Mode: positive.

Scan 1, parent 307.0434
ions = [(307.0432,88,"C10H12KN4O5+ (precursor)"),(219.9451,7),(194.9195,29),(189.1347,3),(187.9567,42),(186.9625,16),(185.9602,22),(175.1758,3),(175.1189,7),(175.0239,3),(175.0018,100,"C5H4KN4O+"),(132.0032,4),(97.1052,3),(85.0287,4),(84.8687,3),(84.0805,3),(56.0410,3)]
Assignment: Ion formula probably C10H12KN4O5+. This ion alone may not settle the call. Estimated probability 0.54. Eluted at 17 s.

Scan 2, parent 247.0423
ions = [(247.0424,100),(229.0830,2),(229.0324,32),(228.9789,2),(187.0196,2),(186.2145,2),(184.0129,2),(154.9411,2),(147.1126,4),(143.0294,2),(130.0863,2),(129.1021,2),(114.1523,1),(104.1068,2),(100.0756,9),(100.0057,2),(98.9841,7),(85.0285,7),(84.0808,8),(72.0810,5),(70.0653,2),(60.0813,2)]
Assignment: Neutral losses: H2O to 229.0324. By mass alone: 85.0285 C4H5O2+. Eluted at 18 s.

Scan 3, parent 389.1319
ions = [(389.1324,46,"C12H26N2O10P+ (precursor)"),(371.1219,23,"C12H24N2O9P+"),(308.9370,6),(273.1441,38),(255.1328,6),(226.1278,6),(225.1234,100,"C11H17N2O3+"),(180.1023,5,"C10H14NO2+"),(159.1131,9,"C7H15N2O2+"),(147.1127,19,"C6H15N2O2+"),(142.0861,5,"C7H12NO2+"),(130.0863,48,"C6H12NO2+"),(129.1028,5,"C6H13N2O+"),(128.0706,99,"C6H10NO2+"),(126.0549,5,"C6H8NO2+"),(111.0439,7,"C6H7O2+"),(110.0601,16,"C6H8NO+"),(98.0963,14,"C6H12N+"),(96.0445,18,"C5H6NO+"),(84.0809,95,"C5H10N+"),(82.0653,19,"C5H8N+"),(81.0336,9,"C5H5O+")]
Assignment: Ion C12H26N2O10P+, likely [M+H]+ of C12H25N2O10P; structure open. Estimated probability 0.83. Eluted at 18 s.
Ranked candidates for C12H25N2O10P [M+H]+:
Fructoselysine 6-phosphate, NC(CCCCNCC(=O)C(O)C(O)C(O)COP(=O)(O)O)C(=O)O 0.30
NC(CCCCNCC(=O)C(OP(=O)(O)O)C(O)C(O)CO)C(=O)O (in silico) 0.05
NCCCCC(NCC(=O)C(OP(=O)(O)O)C(O)C(O)CO)C(=O)O 0.04
something else 0.61

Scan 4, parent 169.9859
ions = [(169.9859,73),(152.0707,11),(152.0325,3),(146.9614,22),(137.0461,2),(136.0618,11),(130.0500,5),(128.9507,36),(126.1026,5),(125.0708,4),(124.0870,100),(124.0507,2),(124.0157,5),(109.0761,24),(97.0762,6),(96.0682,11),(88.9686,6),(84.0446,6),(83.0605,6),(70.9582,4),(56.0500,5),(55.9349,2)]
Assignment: Reads as inorganic or metal-containing ion. This scan alone may not settle the call. Estimated probability 0.78. Eluted at 19 s.

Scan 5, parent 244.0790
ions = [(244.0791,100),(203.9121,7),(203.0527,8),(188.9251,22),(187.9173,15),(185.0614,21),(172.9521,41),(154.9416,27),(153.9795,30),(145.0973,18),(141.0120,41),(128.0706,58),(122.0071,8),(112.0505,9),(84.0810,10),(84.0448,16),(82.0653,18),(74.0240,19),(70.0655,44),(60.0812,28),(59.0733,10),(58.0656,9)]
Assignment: Ion formula probably C8H15NNaO6+. This scan alone may not settle the call. Eluted at 19 s.

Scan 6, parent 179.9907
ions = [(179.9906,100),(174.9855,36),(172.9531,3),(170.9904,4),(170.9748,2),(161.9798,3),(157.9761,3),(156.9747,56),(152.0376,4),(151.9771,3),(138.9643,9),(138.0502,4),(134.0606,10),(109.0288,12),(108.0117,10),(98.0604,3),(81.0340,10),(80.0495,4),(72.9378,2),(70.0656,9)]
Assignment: Reads as inorganic or metal-containing ion. This scan alone may not settle the call. Estimated probability 0.78. Eluted at 19 s.

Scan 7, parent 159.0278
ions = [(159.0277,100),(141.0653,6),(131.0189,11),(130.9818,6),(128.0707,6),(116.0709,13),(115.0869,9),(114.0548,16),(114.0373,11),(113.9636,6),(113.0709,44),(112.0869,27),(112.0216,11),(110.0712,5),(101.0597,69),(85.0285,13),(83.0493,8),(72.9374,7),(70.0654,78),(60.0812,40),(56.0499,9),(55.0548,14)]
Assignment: Reads as inorganic or metal-containing ion. This scan alone may not settle the call. Estimated probability 0.78. Eluted at 20 s.

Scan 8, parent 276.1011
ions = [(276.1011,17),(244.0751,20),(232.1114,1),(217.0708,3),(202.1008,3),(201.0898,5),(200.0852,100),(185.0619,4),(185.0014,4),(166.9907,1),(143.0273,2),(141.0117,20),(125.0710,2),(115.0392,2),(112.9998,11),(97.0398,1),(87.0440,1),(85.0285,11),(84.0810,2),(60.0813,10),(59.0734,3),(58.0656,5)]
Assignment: Neutral losses: CH4O to 244.0751. By mass alone: 85.0285 C4H5O2+, 60.0813 C3H10N+, 58.0656 C3H8N+. Candidate ion formulas, none certain: C10H18N3O4S+ 0.47. Eluted at 20 s.

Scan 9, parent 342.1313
ions = [(342.1310,17,"C12H25NO8P+ (precursor)"),(324.1187,2),(185.0760,1),(184.0733,93,"C5H15NO4P+"),(159.0651,2),(133.1027,1),(125.0002,8,"C2H6O4P+"),(110.0712,1),(105.1103,2),(104.1070,100,"C5H14NO+"),(86.0965,16,"C5H12N+"),(85.0285,8,"C4H5O2+"),(78.8935,1),(70.0656,2),(60.0812,5,"C3H10N+")]
Assignment: Ion C12H25NO8P+, likely [M+H]+ of C12H24NO8P; structure open. Class: Glycerophospholipids. Estimated probability 0.84. Eluted at 21 s.
Ranked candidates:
CC(=O)OCC(COP(=O)([O-])OCC[N+](C)(C)C)OC(C)=O as [M+H]+ 0.48
CC(=O)OC(C)C(=O)OCCOP(=O)(O)OCC[N+](C)(C)C as [M+H]+ 0.06
something else 0.46

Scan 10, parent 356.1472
ions = [(356.1470,15,"C13H27NO8P+ (precursor)"),(338.1363,3),(185.0764,2),(184.0734,100,"C5H15NO4P+"),(173.0810,5,"C8H13O4+"),(129.0547,2),(124.9998,8,"C2H6O4P+"),(105.1103,2),(104.1070,89,"C5H14NO+"),(99.0441,3),(86.0965,19,"C5H12N+"),(71.0494,4),(60.0813,5,"C3H10N+")]
Assignment: Tentatively the lipid LPC 5:1;O (C13H26NO8P, [M+H]+). Estimated probability 0.90. Eluted at 22 s.

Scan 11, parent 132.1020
ions = [(132.1018,2,"C6H14NO2+ (precursor)"),(90.0550,26,"C3H8NO2+"),(87.0997,3),(87.0264,5),(86.0965,100,"C5H12N+"),(72.9375,1),(69.0702,2),(61.0111,2)]
Assignment: Tentatively Leucine, CC(C)CC(N)C(=O)O or a related isomer (C6H13NO2, [M+H]+). Estimated probability 0.55. Eluted at 22 s.
Ranked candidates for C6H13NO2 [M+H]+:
Leucine, CC(C)CC(N)C(=O)O 0.55
Isoleucine, CCC(C)C(N)C(=O)O 0.06
something else 0.39

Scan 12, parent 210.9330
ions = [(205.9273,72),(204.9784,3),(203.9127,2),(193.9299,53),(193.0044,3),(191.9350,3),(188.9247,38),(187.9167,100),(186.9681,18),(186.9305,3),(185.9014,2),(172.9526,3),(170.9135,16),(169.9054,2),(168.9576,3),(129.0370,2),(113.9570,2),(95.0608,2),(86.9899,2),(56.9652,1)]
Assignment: Reads as inorganic or metal-containing ion. Estimated probability 0.80. Eluted at 23 s.

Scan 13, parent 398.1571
ions = [(398.1589,12,"C15H29NO9P+ (precursor)"),(380.1474,2),(250.0941,1),(185.0766,3),(184.0734,100,"C5H15NO4P+"),(124.9997,9,"C2H6O4P+"),(113.0602,1),(105.1100,1),(104.1070,82,"C5H14NO+"),(86.0965,20,"C5H12N+"),(81.0337,1),(70.0654,1),(60.0812,5,"C3H10N+")]
Assignment: Tentatively the lipid LPC 7:2;O2 (C15H28NO9P, [M+H]+). Estimated probability 0.52. Eluted at 23 s.

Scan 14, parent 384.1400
ions = [(384.1411,9,"C14H27NO9P+ (precursor)"),(366.1318,2),(339.1505,1),(201.0762,3),(185.0766,1),(184.0734,100,"C5H15NO4P+"),(136.0618,1),(127.0390,3),(125.0000,8,"C2H6O4P+"),(111.0554,1),(104.1070,72,"C5H14NO+"),(99.0442,4),(86.0966,20,"C5H12N+"),(60.0812,7,"C3H10N+")]
Assignment: Tentatively the lipid LPC 6:2;O2 (C14H26NO9P, [M+H]+). Estimated probability 0.69. Eluted at 24 s.

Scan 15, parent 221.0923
ions = [(221.0924,19,"C11H13N2O3+ (precursor)"),(204.0658,4),(203.0809,4,"C11H11N2O2+"),(202.9401,1),(197.9521,2),(193.0037,1),(186.0551,2),(176.0899,5),(176.0716,2),(175.0867,100,"C10H11N2O+"),(159.0636,1),(158.0602,39,"C10H8NO+"),(157.0762,11,"C10H9N2+"),(132.0445,9,"C8H6NO+"),(130.0651,21,"C9H8N+"),(84.9599,1)]
Assignment: [M+H]+ of C11H12N2O3; best candidate, uncertain: Oxindolylalanine, NC(CC1C(=O)Nc2ccccc21)C(=O)O. Estimated probability 0.64. Eluted at 24 s.
Ranked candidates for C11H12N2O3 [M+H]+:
Oxindolylalanine, NC(CC1C(=O)Nc2ccccc21)C(=O)O 0.64
O=C(O)C1CC2c3ccccc3NOC2N1 0.04
2-(3-amino-2-oxo-3,4-dihydro-1H-quinolin-4-yl)acetic acid, NC1C(=O)Nc2ccccc2C1CC(=O)O 0.04
O=C(O)C1CC2(O)c3ccccc3NC2N1 0.03
something else 0.25

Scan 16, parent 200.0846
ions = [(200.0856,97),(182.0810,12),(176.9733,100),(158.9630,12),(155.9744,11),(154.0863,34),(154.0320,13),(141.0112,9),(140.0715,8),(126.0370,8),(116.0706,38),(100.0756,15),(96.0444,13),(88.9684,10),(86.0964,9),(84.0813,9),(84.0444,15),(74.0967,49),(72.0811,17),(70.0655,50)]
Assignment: By mass alone: 100.0756 C5H10NO+, 96.0444 C5H6NO+, 86.0964 C5H12N+, 84.0813 C5H10N+, 84.0444 C4H6NO+, 74.0967 C4H12N+, 72.0811 C4H10N+, 70.0655 C4H8N+. Eluted at 24 s.

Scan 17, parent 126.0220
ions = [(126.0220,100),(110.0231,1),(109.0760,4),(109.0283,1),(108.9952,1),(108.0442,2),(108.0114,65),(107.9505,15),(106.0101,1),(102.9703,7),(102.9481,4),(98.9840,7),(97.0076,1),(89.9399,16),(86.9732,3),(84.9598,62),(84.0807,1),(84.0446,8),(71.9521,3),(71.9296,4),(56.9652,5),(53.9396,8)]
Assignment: [M+H]+ of C2H7NO3S: Taurine, NCCS(=O)(=O)O. Eluted at 25 s.

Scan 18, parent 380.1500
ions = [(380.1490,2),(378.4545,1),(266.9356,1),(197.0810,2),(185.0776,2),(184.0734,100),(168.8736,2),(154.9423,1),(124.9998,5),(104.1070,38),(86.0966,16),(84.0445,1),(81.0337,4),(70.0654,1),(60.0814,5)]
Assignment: Candidate ion formulas, none certain: C22H22NO5+ 0.77; C17H27NNaO5S+ 0.10. If C22H22NO5+: fragment formulas: 86.0966 C5H12N+, 81.0337 C5H5O+, 60.0814 C3H10N+. Eluted at 25 s.

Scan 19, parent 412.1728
ions = [(412.1738,4,"C16H31NO9P+ (precursor)"),(322.2000,2),(217.1176,3),(184.0734,100,"C5H15NO4P+"),(155.8410,2),(150.9044,2),(135.0186,2),(124.9997,4),(119.0828,2),(104.1070,46,"C5H14NO+"),(86.0964,18,"C5H12N+"),(70.0656,7,"C4H8N+"),(60.8937,1),(60.0812,4)]
Assignment: Tentatively the lipid LPC 8:2;O2 (C16H30NO9P, [M+H]+). Estimated probability 0.62. Eluted at 25 s.

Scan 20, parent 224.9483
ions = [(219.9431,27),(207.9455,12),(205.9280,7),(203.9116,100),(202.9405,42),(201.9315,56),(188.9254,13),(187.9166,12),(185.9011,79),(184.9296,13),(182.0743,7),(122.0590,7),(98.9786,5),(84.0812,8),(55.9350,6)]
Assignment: Reads as inorganic or metal-containing ion. Estimated probability 0.80. Eluted at 25 s.

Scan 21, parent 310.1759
ions = [(310.1759,34,"C15H24N3O4+ (precursor)"),(268.8891,1),(251.3165,1),(214.1276,5),(213.1234,100,"C10H17N2O3+"),(205.1384,1),(195.1128,14,"C10H15N2O2+"),(193.0058,1),(167.1180,6,"C9H15N2O+"),(136.0759,5,"C8H10NO+"),(128.0714,1),(126.0549,25,"C6H8NO2+"),(116.0706,23,"C5H10NO2+"),(98.0963,1),(98.0600,17,"C5H8NO+"),(84.0809,2),(71.0690,1),(70.0654,89,"C4H8N+")]
Assignment: Likely Pro-Pro-Pro, O=C(O)C1CCCN1C(=O)C1CCCN1C(=O)C1CCCN1 or a close isomer (C15H23N3O4, [M+H]+). Class: Polypeptides. Estimated probability 0.79. Eluted at 26 s.
Ranked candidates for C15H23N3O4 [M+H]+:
Pro-Pro-Pro, O=C(O)C1CCCN1C(=O)C1CCCN1C(=O)C1CCCN1 0.79
something else 0.21

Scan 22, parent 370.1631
ions = [(370.1633,8,"C14H29NO8P+ (precursor)"),(352.1517,5,"C14H27NO7P+"),(290.9826,2),(276.2379,1),(272.9707,1),(258.1113,2),(240.1001,2),(185.0773,2),(184.0734,100,"C5H15NO4P+"),(137.0596,2),(136.0617,5),(124.9999,9,"C2H6O4P+"),(117.8968,1),(113.0599,2),(105.1104,2),(104.1070,75,"C5H14NO+"),(86.0965,18,"C5H12N+"),(67.0542,1),(60.0812,5,"C3H10N+")]
Assignment: Tentatively the lipid LPC 6:1;O (C14H28NO8P, [M+H]+). Estimated probability 0.86. Eluted at 26 s.

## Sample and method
Organism: Mus musculus
MS platform: Q Exactive
Method: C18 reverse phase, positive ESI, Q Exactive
Extract: methanol-water (1:1)
Sex: female
Material: kidney
Data set: ABX 3D Mouse Plates 17-21
MassIVE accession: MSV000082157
